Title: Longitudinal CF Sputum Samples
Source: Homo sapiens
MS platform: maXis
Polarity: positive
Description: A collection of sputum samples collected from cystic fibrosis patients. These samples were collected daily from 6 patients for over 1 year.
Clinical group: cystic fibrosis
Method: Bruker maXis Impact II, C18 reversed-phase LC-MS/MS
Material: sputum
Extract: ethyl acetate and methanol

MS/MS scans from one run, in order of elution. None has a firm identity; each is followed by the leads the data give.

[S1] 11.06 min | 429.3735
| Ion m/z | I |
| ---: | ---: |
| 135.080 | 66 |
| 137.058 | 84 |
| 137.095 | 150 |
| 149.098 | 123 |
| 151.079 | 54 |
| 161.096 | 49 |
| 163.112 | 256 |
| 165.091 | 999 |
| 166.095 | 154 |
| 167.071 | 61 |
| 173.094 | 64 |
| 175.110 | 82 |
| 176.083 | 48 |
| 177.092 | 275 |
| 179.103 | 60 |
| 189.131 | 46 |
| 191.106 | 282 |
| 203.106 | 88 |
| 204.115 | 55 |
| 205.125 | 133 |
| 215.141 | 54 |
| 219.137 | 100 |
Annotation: Ion formula probably C29H49O2+.
Candidates, with the chance of each: Cc1c(C)c2c(c(C)c1O)C=CC(C)(CCCC(C)CCCC(C)CCCC(C)C)O2 as [M+H]+ (0.30); Tocopherylquinone, CC1=C(C)C(=O)C(CCC(C)(O)CCCC(C)CCCC(C)CCCC(C)C)=C(C)C1=O as [M+H-H2O]+ (0.07); none of these (0.63)

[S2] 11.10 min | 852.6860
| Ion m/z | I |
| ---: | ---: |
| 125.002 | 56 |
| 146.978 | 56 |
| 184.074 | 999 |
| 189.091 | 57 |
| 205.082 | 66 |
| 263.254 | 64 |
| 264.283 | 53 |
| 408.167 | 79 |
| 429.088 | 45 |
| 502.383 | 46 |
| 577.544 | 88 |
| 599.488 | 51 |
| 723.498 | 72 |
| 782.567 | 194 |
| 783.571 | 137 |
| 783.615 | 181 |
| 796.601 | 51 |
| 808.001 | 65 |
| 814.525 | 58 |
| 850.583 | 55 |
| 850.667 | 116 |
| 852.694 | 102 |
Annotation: Tentatively the lipid PC O-42:4 (C50H94NO7P, [M+H]+).

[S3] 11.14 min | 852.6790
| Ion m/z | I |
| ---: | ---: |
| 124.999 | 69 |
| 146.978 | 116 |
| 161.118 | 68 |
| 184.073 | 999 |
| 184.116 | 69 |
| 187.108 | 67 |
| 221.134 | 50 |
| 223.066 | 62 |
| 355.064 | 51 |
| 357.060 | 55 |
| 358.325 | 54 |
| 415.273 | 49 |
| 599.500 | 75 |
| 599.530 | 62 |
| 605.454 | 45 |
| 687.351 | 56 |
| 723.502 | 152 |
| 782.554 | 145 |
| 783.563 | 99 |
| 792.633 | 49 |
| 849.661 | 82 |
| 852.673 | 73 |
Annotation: Tentatively the lipid PC O-42:4 (C50H94NO7P, [M+H]+).

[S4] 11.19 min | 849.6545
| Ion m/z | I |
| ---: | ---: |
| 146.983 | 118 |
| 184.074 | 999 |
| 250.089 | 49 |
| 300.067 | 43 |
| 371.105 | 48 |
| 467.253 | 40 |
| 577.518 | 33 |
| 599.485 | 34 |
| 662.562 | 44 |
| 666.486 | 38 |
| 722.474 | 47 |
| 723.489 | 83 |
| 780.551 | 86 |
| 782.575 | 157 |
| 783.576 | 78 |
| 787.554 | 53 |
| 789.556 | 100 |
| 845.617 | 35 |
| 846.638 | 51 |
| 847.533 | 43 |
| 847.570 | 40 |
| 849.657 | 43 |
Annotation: Tentatively the lipid PC O-42:6 (C50H90NO7P, [M+H]+). What was isolated is the M+1 isotope of that ion.

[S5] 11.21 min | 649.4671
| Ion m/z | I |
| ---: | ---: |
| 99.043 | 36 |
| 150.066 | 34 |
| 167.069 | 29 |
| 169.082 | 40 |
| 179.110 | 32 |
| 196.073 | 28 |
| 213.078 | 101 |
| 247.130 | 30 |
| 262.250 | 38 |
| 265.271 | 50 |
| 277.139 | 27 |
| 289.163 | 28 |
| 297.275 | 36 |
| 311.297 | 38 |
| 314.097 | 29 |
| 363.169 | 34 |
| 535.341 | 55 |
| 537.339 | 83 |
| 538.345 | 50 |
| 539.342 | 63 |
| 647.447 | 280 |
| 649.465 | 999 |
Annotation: Ion formula probably C36H66NaO8+. This ion alone may not settle the call.

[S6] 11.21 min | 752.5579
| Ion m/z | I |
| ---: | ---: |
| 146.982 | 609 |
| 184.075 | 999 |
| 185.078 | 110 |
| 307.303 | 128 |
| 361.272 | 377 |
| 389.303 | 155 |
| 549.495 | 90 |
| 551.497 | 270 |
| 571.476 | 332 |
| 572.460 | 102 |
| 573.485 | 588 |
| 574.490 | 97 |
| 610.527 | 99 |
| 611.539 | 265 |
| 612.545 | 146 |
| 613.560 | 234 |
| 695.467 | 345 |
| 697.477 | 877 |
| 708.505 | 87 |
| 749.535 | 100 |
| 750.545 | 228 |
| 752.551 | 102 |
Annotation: Neutral losses: C2H8NO4P to 611.539. Ion formula C43H79NO7P+; adduct and structure open. Likely class: Glycerophospholipids. This scan alone may not settle the call.

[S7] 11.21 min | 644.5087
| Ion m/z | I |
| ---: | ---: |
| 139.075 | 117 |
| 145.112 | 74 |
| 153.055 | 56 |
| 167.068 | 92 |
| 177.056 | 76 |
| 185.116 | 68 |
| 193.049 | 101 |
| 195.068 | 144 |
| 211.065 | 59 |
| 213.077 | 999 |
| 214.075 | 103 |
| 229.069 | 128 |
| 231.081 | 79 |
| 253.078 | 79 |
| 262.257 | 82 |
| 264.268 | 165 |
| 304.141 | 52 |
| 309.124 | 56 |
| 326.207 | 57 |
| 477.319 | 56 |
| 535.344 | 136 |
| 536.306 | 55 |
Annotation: Tentatively the lipid HexCer 30:1;O2 (C36H69NO8, [M+H]+). This scan alone may not settle the call.

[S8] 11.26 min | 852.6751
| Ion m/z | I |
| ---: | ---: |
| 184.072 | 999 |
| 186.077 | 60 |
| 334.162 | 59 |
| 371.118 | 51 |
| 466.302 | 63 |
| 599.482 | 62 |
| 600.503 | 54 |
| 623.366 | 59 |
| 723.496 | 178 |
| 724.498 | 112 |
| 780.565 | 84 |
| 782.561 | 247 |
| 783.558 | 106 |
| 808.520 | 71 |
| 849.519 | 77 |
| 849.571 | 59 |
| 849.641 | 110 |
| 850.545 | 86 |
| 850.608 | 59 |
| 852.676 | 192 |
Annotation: Ion formula probably C50H95NO7P+. This scan alone may not settle the call.

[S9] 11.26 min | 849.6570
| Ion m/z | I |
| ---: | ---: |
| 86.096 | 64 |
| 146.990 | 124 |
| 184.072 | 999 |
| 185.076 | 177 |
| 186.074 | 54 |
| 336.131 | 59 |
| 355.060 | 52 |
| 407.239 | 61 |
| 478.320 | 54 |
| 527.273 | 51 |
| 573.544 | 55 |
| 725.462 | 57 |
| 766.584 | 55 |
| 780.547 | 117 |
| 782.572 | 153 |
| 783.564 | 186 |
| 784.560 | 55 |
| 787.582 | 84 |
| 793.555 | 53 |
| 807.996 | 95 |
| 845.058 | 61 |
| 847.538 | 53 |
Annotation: Tentatively the lipid PC O-42:6 (C50H90NO7P, [M+H]+). What was isolated is the M+1 isotope of that ion.

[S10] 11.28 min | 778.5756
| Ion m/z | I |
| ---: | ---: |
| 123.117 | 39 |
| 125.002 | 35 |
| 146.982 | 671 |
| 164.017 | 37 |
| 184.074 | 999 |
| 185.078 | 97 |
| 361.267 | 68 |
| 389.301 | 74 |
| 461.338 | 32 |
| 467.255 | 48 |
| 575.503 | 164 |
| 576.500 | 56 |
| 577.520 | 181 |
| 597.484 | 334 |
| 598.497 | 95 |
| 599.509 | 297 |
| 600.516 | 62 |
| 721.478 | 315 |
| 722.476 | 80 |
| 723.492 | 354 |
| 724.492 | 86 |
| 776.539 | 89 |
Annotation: Ion formula probably C45H81NO7P+. This scan alone may not settle the call.

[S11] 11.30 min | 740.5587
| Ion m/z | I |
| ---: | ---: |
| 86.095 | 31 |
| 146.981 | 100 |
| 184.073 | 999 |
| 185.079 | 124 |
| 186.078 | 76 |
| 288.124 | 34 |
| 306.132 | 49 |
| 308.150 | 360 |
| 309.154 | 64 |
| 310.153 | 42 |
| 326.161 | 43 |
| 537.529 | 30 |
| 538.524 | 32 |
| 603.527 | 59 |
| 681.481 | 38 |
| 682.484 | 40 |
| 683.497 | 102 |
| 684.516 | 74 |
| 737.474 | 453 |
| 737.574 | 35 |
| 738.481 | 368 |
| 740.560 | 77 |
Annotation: Ion C42H79NO7P+, likely [M+H]+ of C42H78NO7P; structure open.

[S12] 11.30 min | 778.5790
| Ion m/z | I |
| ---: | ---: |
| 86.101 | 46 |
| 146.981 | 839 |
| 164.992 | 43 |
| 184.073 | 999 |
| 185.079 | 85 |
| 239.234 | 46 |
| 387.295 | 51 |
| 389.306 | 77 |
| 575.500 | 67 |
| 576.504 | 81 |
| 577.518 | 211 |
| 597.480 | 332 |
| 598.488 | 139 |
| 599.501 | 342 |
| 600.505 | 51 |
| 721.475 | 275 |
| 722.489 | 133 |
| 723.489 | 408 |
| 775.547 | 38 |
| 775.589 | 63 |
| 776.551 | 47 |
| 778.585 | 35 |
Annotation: Ion formula probably C45H81NO7P+. This scan alone may not settle the call.

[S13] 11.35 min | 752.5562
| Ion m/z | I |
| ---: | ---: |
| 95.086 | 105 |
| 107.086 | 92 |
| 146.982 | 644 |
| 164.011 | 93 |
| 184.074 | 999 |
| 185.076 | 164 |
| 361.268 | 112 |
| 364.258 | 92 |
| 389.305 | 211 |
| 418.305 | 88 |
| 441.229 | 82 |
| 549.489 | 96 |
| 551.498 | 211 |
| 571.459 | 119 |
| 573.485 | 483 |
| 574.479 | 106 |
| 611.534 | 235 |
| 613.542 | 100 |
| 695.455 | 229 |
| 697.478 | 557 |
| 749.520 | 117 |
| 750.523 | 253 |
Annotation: Neutral losses: C2H8NO4P to 611.534. Ion formula C43H79NO7P+; adduct and structure open. Likely class: Glycerophospholipids. This scan alone may not settle the call.

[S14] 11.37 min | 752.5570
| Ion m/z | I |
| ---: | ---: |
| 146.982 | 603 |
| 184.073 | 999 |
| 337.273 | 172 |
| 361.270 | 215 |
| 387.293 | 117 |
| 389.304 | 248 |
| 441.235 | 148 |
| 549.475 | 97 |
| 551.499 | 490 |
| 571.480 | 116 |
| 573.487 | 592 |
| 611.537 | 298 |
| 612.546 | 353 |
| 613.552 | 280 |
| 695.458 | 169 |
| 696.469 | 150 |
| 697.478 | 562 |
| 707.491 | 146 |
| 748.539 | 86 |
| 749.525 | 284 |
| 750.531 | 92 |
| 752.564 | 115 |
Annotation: Neutral losses: C2H8NO4P to 611.537. Ion formula probably C43H79NO7P+.

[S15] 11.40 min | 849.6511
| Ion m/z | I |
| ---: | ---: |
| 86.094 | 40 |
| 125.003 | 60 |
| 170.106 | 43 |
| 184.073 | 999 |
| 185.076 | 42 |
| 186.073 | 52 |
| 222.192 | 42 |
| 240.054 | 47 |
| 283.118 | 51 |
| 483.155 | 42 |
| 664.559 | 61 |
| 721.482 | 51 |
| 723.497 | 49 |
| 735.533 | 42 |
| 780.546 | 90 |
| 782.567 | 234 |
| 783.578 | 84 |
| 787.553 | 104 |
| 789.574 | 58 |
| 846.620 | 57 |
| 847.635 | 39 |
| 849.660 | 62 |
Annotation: Tentatively the lipid PC O-42:6 (C50H90NO7P, [M+H]+). What was isolated is the M+1 isotope of that ion.

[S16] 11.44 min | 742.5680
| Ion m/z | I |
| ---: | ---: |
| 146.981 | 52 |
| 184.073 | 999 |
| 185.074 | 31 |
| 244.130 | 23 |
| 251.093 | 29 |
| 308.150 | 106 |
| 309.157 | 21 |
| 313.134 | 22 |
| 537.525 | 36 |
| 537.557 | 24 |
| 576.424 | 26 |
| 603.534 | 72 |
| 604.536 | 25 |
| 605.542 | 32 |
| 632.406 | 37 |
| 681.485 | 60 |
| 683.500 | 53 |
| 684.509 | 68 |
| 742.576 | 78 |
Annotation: Tentatively the lipid PC O-34:3 (C42H80NO7P, [M+H]+). This scan alone may not settle the call.

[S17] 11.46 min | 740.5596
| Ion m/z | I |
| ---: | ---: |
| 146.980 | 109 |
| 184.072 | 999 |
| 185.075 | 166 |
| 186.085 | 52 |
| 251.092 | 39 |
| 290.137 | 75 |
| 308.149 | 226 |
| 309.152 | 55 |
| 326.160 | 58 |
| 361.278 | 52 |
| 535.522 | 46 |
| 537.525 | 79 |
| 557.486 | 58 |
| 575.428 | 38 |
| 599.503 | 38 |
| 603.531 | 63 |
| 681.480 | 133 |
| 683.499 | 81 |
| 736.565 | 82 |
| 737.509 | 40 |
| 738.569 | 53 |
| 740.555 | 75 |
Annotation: Ion C42H79NO7P+, likely [M+H]+ of C42H78NO7P; structure open. Likely class: Glycerophospholipids.

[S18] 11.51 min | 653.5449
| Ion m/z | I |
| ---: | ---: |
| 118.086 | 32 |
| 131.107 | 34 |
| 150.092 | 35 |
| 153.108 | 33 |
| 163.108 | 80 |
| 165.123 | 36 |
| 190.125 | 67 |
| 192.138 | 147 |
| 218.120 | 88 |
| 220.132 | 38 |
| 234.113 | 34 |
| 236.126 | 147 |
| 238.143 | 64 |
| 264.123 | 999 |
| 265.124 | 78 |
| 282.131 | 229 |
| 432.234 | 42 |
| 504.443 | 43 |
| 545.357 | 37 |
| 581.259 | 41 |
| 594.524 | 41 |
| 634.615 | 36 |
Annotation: Formula candidates: C38H73N2O6+ (score 0.10, explains 77%). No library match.

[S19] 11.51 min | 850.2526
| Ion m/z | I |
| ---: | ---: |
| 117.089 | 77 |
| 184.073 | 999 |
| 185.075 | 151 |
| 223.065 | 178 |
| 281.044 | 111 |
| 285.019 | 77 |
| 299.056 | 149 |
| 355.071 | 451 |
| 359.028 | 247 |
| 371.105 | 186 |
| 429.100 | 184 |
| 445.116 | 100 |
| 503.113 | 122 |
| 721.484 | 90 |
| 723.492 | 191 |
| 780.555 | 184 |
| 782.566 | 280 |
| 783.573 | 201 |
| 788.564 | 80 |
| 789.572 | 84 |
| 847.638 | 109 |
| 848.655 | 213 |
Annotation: Likely siloxane background ion. This scan alone may not settle the call.

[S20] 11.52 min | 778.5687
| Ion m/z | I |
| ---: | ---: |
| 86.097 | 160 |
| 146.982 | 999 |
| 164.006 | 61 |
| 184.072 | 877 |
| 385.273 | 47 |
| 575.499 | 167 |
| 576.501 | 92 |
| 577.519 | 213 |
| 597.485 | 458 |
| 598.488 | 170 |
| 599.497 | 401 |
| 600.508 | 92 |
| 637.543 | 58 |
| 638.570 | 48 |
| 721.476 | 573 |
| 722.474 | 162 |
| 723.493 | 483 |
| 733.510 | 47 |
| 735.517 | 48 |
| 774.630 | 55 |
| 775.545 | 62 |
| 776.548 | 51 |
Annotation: Ion formula probably C45H81NO7P+. Likely class: Glycerophospholipids. This scan alone may not settle the call.

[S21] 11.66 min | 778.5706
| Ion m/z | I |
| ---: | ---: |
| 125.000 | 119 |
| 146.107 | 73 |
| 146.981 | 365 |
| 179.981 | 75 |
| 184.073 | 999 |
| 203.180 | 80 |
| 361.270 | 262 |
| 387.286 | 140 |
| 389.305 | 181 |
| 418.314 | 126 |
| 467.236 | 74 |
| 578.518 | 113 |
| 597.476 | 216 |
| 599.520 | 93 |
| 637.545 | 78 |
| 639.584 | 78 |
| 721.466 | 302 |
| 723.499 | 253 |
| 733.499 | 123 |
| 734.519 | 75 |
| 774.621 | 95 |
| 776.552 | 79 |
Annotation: Ion formula probably C45H81NO7P+. Likely class: Glycerophospholipids.

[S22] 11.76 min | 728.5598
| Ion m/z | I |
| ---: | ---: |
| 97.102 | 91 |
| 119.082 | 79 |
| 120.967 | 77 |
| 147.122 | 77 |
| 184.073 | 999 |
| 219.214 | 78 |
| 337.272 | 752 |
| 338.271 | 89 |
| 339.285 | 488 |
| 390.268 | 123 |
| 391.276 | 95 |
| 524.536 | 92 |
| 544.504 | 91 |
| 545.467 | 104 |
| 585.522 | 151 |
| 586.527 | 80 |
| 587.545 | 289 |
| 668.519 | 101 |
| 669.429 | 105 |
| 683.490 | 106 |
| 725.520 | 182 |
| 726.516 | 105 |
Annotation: Neutral losses: C2H8NO4P to 587.545. Ion formula probably C41H79NO7P+. Likely class: Glycerophospholipids.
